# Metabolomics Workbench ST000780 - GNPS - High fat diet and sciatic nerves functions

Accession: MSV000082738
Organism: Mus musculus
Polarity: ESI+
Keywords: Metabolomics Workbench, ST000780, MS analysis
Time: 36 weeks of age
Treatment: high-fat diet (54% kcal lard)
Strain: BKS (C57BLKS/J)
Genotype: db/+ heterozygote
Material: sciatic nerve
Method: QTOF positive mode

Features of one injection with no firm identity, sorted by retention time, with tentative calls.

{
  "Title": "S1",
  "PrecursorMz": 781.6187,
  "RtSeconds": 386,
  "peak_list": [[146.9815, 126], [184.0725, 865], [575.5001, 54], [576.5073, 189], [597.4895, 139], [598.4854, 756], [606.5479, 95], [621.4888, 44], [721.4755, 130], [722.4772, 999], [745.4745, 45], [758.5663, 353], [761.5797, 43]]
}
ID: Composition C45H86N2O6P+; not identified further.

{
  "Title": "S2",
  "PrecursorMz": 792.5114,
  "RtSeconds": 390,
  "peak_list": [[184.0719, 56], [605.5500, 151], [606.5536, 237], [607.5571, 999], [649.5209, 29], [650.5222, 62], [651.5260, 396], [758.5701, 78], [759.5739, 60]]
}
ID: Best ion formula, uncertain: C42H76NNaO9P+. This ion alone may not settle the call. Confidence 0.58.

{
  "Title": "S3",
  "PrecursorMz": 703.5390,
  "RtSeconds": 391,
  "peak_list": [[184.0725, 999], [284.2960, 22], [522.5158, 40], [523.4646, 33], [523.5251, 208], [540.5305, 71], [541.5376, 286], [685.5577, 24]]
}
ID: Best ion formula, uncertain: C38H76N2O7P+. This ion alone may not settle the call. Confidence 0.70.

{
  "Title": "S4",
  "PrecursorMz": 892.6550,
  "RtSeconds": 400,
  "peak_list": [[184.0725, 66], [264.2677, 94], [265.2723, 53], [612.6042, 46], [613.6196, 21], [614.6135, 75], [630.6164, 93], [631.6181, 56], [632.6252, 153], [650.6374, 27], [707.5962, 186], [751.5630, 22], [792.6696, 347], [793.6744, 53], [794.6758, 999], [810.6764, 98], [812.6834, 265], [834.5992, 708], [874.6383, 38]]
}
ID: Likely the lipid SHexCer 42:1;O2 (C48H93NO11S, [M+H]+). Confidence 0.74.

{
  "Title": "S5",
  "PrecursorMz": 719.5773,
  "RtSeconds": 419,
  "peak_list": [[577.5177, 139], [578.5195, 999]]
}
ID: Best ion formula, uncertain: C40H81NO7P+. The selected precursor is its M+1 isotope peak. Confidence 0.58.

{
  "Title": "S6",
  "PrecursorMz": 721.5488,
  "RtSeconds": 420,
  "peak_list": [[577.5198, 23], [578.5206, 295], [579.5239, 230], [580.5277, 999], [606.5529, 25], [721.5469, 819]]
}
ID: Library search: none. Candidate ion formulas, none certain: C38H78N2O8P+ (94% of fragment height).

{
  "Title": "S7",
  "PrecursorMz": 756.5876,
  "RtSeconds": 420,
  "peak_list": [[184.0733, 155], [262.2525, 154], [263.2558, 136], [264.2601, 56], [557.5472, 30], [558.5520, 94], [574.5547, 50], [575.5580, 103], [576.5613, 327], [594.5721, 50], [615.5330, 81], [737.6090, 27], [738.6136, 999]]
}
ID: Main product ions: 575.5580 C42H71+, 262.2525 C18H32N+, 184.0733 C5H15NO4P+. Best ion formula, uncertain: C43H83NO7P+.

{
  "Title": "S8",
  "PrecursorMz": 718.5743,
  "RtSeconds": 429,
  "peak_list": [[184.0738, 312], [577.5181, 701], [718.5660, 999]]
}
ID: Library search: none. Candidate ion formulas, none certain: C40H81NO7P+ (89% of fragment height). The first would be C40H80NO7P as [M+H]+.

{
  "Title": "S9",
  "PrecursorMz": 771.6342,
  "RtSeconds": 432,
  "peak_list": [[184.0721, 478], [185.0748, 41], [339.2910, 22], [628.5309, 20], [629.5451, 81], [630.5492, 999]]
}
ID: Tentatively the lipid SM 39:2;O2 (C44H87N2O6P, [M+H]+). Confidence 0.55.

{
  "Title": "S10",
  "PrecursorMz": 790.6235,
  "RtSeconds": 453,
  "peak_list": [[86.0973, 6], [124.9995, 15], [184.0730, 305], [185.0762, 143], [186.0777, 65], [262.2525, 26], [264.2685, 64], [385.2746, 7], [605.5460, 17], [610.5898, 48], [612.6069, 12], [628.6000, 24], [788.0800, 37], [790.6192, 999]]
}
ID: Tentatively the lipid PC 36:1 (C44H86NO8P, [M+H]+). The selected precursor is its M+2 isotope peak. Confidence 0.50.

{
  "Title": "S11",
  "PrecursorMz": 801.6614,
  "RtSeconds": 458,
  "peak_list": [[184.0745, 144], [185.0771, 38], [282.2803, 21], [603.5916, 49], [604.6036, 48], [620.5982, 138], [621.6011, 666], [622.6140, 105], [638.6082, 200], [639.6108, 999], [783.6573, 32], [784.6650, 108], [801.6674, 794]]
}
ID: Tentatively the lipid HexCer 40:1;O3 (C46H89NO9, [M+H]+). The selected precursor is its M+1 isotope peak. Confidence 0.62.

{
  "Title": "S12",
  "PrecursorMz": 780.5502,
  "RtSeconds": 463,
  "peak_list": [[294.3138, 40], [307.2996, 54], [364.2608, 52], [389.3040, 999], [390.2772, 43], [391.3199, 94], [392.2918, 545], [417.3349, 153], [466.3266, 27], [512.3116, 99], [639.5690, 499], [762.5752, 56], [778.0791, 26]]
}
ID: Fragment formulas: 639.5690 C43H75O3+, 392.2918 C20H43NO4P+, 389.3040 C25H41O3+. Ion C44H79NO8P+, likely [M+H]+ of C44H78NO8P; structure open. Confidence 0.77.

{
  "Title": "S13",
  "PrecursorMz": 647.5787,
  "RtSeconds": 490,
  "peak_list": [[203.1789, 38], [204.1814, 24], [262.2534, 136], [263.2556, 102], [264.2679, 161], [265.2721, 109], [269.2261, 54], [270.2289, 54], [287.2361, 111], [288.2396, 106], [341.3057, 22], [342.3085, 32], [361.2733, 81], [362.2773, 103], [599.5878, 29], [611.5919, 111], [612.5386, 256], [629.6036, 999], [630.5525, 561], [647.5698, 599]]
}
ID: Best ion formula, uncertain: C41H76NO4+. The selected precursor is its M+1 isotope peak.

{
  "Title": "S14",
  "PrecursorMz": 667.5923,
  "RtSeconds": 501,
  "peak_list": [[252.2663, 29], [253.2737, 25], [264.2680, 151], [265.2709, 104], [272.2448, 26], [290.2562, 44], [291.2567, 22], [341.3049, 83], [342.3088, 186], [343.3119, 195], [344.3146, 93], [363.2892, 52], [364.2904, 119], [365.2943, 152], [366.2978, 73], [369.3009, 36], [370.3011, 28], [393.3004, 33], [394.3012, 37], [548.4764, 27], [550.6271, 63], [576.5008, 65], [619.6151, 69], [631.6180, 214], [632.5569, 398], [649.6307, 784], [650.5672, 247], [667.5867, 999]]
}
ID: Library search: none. Formula: undetermined. Precursor loses NH3 to 650.5672, H2O + NH3 to 632.5569, HCl to 631.6180.

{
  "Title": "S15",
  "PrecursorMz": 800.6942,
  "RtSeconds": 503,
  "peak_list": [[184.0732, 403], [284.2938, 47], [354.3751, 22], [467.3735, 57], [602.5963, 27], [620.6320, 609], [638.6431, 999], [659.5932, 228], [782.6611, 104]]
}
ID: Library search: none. Formula: undetermined. Precursor loses C6H10O5 to 638.6431, C6H12O6 to 620.6320.

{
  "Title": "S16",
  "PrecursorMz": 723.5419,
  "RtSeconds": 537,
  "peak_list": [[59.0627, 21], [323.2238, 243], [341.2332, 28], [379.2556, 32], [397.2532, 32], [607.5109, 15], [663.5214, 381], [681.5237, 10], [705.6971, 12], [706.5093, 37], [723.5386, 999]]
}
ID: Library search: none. Candidate ion formulas, none certain: C41H76N2O6P+ (82% of fragment height). Precursor loses C2H4O2 to 663.5214.

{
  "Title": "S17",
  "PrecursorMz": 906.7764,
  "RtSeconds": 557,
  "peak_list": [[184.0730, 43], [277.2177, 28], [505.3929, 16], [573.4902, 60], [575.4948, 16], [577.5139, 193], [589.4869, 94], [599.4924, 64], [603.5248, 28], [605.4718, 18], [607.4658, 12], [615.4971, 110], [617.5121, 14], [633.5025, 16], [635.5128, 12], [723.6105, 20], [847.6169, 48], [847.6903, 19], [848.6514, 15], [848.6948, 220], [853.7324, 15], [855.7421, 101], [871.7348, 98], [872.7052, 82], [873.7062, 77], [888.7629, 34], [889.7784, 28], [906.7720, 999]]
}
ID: Composition C55H104NO8+; not identified further. Likely class: Glycerolipids. A better scan would help confirm this. Confidence 0.97.

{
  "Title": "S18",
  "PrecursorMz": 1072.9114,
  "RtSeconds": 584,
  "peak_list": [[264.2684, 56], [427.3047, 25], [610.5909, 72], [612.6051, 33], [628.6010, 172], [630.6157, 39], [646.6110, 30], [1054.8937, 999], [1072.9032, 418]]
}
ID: Composition C66H122NO9+; not identified further.

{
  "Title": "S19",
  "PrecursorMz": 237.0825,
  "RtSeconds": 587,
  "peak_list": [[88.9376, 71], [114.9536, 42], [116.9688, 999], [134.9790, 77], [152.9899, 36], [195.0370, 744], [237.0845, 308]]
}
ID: Reads as calcium adduct ion (CaC8H21O3S+). Confidence 0.93.
